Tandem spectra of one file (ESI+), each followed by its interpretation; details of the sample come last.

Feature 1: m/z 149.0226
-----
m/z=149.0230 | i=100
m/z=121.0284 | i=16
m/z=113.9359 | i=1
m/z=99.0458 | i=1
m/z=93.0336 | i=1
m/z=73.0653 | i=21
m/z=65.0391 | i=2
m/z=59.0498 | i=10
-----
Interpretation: The ion is C8H5O3+. RT 11.2 min.

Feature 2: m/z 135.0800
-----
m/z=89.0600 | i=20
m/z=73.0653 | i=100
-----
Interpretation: Best ion formula, uncertain: C9H11O+. RT 11.2 min.

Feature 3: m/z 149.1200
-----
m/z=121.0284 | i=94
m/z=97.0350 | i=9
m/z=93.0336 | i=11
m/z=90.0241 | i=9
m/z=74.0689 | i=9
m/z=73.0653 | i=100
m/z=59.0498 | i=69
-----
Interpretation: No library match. No confident formula. RT 11.4 min.

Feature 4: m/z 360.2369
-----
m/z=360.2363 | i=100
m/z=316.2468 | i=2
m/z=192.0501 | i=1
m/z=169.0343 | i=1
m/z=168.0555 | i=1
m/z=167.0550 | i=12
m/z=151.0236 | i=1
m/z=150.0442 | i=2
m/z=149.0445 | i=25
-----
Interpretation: Reads as siloxane background ion. RT 11.1 min.

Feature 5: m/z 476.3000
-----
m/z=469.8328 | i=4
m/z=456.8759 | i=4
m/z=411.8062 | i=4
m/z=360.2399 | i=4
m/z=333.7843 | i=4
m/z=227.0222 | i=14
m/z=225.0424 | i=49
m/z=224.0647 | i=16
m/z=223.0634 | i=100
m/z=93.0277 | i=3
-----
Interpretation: Reads as siloxane background ion. RT 11.1 min.

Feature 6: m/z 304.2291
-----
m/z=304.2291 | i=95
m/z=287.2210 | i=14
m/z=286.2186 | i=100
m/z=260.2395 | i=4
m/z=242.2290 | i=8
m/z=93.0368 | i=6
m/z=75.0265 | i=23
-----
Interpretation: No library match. Tentative formulas, best first: C16H34NO2S+, score 0.37. Neutral losses: H2O to 286.2186. RT 11.1 min.

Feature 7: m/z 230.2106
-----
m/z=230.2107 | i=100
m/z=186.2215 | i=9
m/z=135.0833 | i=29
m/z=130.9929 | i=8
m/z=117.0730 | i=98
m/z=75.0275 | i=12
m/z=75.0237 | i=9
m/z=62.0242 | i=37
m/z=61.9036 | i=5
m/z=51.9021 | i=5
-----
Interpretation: Best ion formula, uncertain: C13H28NO2+. Much of the strong signal is not assigned to this ion. RT 11.2 min.

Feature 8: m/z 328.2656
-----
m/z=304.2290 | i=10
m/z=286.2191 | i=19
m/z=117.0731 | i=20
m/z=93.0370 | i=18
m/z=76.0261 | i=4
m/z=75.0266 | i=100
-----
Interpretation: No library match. Tentative formulas, best first: C19H38NOS+, score 0.73. The first would be C19H37NOS as [M+H]+. Assuming C19H38NOS+: main product ions: 286.2191 C16H32NOS+, 117.0731 C6H13S+, 93.0370 C3H9OS+, 75.0266 C3H7S+. Neutral losses: C3H6 to 286.2191. RT 11.1 min.

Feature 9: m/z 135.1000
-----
m/z=89.0601 | i=22 | label=C4H9O2+
m/z=73.0654 | i=100 | label=C4H9O+
m/z=59.0499 | i=4
-----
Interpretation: Likely 2-(2-Ethoxyethoxy)ethanol, CCOCCOCCO (C6H14O3, [M+H]+). RT 11.2 min.
Candidates for C6H14O3 [M+H]+, with the chance of each: 2-(2-Ethoxyethoxy)ethanol, CCOCCOCCO (80%) | not listed (20%)

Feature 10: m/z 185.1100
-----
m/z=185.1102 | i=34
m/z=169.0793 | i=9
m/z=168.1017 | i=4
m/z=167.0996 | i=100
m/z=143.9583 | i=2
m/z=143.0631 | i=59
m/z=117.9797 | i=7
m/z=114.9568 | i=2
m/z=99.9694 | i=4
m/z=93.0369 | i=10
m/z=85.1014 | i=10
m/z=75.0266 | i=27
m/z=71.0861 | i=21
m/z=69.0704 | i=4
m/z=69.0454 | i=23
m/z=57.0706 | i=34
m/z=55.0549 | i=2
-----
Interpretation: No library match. No confident formula. Neutral losses: H2O to 167.0996, C3H6 to 143.0631. Low-mass fragments fit 85.1014 C6H13+, 71.0861 C5H11+, 69.0454 C3H5N2+, 57.0706 C4H9+. RT 11.1 min.

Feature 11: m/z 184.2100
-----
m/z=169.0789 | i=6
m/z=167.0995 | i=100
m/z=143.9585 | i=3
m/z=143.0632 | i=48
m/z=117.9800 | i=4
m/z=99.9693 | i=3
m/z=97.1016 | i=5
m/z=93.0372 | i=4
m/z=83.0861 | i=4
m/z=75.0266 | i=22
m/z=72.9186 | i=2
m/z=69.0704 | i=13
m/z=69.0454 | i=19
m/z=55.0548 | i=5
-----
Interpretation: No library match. No confident formula. RT 11.3 min.

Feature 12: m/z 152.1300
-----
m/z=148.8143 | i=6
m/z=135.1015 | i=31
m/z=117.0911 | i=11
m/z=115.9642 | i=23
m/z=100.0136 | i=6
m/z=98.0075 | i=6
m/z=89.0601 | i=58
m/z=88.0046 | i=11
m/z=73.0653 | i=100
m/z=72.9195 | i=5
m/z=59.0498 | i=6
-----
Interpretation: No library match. No confident formula. Low-mass fragments fit 135.1015 C6H15O3+. RT 11.4 min.

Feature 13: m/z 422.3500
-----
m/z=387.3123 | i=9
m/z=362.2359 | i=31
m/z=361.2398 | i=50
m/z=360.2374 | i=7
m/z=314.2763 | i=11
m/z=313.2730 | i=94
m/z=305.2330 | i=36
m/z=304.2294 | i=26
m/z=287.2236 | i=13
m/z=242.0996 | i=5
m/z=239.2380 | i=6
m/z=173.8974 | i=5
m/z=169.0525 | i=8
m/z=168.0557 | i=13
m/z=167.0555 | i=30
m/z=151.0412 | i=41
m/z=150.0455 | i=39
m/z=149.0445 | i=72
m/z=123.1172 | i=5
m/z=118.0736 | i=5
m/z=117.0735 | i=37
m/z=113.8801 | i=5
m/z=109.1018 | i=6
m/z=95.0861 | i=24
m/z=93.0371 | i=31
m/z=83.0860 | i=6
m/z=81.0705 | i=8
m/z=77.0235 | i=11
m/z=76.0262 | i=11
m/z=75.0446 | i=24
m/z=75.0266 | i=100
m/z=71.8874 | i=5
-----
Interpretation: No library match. No confident formula. Low-mass fragments fit 123.1172 C9H15+, 109.1018 C8H13+, 95.0861 C7H11+, 83.0860 C6H11+, 81.0705 C6H9+, 77.0235 C2H5O3+, 75.0446 C3H7O2+. RT 11.0 min.

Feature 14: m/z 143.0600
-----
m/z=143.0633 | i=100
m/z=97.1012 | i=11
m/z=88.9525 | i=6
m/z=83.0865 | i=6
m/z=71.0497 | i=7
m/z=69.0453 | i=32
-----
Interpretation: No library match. No confident formula. Low-mass fragments fit 71.0497 C4H7O+, 69.0453 C3H5N2+. RT 11.0 min.

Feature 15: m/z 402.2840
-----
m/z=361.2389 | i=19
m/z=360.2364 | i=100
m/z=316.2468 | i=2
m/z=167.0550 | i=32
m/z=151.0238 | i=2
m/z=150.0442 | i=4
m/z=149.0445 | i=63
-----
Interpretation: Reads as siloxane background ion. RT 11.2 min.

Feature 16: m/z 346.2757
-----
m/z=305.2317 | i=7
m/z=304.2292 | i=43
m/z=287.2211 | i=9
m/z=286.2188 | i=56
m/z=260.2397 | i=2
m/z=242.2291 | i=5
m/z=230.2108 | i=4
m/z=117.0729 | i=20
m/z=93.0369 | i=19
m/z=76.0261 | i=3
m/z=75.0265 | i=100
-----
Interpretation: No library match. Tentative formulas, best first: C19H40NO2S+, score 0.13. Neutral losses: C3H6 to 304.2292. RT 11.2 min.

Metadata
The study covers: Bacteria, Fungi
Instrument: Q Exactive Plus
Material: building material coupon swab
Setting: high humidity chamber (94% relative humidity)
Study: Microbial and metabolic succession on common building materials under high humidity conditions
Keywords: metabolomics, built environment
